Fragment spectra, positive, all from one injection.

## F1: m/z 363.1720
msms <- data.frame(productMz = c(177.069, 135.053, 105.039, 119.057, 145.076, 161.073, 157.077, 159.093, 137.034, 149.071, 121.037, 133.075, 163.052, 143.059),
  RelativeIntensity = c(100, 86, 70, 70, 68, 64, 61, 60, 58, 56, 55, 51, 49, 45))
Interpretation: Formula: undetermined. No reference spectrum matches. Retention time: 102 s.

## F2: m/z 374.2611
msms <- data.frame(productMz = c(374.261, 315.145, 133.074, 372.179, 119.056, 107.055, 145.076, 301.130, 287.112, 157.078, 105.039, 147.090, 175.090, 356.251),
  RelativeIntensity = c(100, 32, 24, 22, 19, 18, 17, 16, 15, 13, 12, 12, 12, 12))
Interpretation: Formula: undetermined. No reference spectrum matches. Retention time: 104 s.

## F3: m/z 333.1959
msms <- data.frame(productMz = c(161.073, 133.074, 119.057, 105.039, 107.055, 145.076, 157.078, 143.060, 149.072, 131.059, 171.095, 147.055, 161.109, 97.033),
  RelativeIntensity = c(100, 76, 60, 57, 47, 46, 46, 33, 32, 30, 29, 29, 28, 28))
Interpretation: Formula: undetermined. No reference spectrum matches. Retention time: 105 s.

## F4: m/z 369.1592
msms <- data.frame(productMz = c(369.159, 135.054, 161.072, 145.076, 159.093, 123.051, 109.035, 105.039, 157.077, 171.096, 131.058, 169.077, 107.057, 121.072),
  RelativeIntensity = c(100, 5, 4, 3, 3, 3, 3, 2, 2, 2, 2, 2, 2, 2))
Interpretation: Formula: undetermined. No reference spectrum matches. Retention time: 105 s.

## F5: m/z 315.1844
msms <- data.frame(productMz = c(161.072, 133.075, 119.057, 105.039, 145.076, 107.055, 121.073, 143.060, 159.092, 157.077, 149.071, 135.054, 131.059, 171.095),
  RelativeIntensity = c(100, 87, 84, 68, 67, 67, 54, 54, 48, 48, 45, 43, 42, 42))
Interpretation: Formula: undetermined. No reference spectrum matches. Retention time: 105 s.

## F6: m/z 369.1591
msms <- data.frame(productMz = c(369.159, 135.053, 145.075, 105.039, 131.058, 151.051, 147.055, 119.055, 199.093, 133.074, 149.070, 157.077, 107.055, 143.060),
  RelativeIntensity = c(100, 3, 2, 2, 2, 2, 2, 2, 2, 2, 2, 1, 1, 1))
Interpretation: Formula: undetermined. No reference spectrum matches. Retention time: 106 s.

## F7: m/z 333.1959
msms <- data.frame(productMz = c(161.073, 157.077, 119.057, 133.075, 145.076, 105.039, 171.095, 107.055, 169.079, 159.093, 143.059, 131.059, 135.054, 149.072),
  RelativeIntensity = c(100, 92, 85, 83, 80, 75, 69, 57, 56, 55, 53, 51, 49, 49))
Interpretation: Formula: undetermined. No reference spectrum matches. Retention time: 107 s.

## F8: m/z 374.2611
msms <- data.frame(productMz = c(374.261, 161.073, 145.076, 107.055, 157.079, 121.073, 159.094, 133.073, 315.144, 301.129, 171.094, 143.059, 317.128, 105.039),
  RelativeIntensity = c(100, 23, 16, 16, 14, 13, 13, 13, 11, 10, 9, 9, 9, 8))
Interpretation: Formula: undetermined. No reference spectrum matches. Retention time: 107 s.

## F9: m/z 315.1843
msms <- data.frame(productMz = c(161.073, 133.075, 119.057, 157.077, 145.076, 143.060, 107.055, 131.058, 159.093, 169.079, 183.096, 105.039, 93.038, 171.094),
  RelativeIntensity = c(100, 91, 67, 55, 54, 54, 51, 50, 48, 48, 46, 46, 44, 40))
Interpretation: Formula: undetermined. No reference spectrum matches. Retention time: 107 s.

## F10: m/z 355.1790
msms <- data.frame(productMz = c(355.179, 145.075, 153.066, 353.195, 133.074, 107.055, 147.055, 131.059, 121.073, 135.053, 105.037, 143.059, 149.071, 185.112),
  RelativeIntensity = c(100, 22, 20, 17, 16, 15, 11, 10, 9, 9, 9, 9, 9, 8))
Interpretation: By mass alone: 153.066 C7H9N2O2+. Formula: undetermined. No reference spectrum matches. Retention time: 108 s.

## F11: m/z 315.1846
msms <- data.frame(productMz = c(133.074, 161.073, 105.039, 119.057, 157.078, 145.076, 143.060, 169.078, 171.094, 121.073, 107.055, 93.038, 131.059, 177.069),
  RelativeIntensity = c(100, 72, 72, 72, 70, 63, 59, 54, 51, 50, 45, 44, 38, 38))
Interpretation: Formula: undetermined. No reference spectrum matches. Retention time: 108 s.

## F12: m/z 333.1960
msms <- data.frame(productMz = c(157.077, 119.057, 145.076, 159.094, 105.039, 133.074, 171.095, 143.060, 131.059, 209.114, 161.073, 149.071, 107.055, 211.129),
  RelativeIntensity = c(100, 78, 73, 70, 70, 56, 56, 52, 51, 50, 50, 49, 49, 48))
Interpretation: Formula: undetermined. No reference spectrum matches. Retention time: 109 s.

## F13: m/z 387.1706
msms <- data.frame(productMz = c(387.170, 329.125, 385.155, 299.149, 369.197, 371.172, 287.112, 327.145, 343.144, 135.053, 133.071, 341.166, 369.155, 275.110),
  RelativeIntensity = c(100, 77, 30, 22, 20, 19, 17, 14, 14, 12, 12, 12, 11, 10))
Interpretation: Best ion formula, uncertain: C24H23N2O3+. A better scan would help confirm this. Retention time: 112 s.

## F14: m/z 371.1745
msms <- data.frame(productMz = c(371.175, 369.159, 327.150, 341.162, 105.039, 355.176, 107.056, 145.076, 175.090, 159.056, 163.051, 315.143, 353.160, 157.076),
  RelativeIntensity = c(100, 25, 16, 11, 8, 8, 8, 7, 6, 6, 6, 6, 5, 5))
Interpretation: Formula: undetermined. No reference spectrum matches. Retention time: 112 s.

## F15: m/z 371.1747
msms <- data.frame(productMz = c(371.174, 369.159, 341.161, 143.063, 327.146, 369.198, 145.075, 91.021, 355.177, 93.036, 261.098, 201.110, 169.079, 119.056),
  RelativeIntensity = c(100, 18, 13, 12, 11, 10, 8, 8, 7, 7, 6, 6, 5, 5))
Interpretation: Formula: undetermined. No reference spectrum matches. Retention time: 115 s.

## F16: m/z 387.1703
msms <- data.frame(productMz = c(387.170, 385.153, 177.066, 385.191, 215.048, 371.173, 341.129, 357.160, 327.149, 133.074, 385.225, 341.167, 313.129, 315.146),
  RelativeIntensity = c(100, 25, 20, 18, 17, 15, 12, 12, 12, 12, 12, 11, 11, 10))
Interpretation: Losses from the precursor: CH2O to 357.160, C2H6O to 341.129, C2H4O2 to 327.149. Formula: undetermined. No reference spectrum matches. Retention time: 116 s.

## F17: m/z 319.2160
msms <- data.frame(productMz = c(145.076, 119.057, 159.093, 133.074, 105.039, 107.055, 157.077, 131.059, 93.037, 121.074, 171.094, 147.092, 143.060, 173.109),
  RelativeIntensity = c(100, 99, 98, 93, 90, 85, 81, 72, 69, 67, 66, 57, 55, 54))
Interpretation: Formula: undetermined. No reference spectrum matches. Retention time: 118 s.

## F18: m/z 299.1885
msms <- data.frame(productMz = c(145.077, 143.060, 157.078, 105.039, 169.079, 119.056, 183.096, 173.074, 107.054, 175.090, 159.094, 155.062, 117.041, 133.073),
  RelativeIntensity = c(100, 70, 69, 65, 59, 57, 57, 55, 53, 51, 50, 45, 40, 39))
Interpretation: Formula: undetermined. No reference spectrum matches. Retention time: 119 s.

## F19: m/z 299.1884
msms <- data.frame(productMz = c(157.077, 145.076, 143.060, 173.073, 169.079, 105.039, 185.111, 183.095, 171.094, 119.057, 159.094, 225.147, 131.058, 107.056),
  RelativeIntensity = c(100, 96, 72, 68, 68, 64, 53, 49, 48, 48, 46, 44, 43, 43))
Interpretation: Formula: undetermined. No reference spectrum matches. Retention time: 120 s.

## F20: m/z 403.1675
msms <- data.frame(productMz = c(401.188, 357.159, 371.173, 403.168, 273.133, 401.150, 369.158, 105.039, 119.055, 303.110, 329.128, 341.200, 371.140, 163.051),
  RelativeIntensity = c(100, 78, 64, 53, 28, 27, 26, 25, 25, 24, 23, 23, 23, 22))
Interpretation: Losses from the precursor: CH4O to 371.140. Formula: undetermined. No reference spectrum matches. Retention time: 120 s.

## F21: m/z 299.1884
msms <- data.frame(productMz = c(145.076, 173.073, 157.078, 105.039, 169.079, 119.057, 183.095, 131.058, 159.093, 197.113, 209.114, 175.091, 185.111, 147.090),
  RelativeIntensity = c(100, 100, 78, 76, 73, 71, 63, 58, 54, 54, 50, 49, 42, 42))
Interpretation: Formula: undetermined. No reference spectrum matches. Retention time: 121 s.

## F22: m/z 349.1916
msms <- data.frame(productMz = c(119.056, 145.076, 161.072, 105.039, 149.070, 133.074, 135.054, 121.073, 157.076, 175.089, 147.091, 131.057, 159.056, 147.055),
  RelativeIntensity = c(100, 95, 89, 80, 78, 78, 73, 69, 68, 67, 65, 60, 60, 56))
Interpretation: Formula: undetermined. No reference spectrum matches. Retention time: 122 s.

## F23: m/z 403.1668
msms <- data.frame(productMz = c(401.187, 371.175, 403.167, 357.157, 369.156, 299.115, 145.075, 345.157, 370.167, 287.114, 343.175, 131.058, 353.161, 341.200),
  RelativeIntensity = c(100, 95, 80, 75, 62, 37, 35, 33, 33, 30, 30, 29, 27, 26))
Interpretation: Formula: undetermined. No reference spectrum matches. Retention time: 124 s.

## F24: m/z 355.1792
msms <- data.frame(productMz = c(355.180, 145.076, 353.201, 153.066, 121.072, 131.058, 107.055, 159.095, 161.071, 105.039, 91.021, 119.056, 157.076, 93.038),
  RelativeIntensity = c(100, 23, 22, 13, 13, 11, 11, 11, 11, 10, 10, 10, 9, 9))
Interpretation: By mass alone: 153.066 C7H9N2O2+. Formula: undetermined. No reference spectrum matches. Retention time: 124 s.

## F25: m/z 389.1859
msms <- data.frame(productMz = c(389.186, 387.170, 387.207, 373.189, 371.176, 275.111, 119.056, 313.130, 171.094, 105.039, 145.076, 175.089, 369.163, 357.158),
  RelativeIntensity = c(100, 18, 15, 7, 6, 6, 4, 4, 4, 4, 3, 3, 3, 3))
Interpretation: Losses from the precursor: CH4O to 357.158. Formula: undetermined. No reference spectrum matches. Retention time: 125 s.

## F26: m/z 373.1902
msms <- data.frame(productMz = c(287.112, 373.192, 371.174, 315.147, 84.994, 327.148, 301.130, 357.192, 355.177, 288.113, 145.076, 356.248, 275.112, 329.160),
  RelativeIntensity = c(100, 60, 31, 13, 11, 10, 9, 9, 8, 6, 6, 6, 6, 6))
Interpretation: Losses from the precursor: C2H6O to 327.148. Formula: undetermined. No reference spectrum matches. Retention time: 125 s.

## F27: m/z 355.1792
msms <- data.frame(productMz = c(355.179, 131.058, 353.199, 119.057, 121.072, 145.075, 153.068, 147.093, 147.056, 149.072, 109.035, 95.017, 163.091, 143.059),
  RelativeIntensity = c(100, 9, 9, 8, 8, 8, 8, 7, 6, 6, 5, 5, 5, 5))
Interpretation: Formula: undetermined. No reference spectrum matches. Retention time: 126 s.

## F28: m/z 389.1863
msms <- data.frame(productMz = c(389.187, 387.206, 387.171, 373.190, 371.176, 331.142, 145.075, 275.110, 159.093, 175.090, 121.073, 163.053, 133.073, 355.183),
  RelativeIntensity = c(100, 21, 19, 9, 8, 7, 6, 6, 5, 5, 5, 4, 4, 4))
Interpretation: Losses from the precursor: H2O to 371.176. Formula: undetermined. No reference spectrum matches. Retention time: 126 s.

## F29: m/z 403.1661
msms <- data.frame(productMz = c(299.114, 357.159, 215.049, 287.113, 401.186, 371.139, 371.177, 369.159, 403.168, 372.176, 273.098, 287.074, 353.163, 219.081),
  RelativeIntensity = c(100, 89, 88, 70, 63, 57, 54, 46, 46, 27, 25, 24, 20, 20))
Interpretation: Losses from the precursor: CH4O to 371.139, CH2O2 to 357.159. Formula: undetermined. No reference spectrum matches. Retention time: 127 s.

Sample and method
Organism or sample type: Sarcophyton glaucum
MS platform: maXis
Latitude and longitude as deposited: 7.27 N, 134.53 E
Genotype: clade D
Extract: dichloromethane-methanol (1:1)
Material: soft coral tissue, dried
Method: C18 reverse phase, ESI positive, maXis
Study: Sarcophyton coral samples from Palau
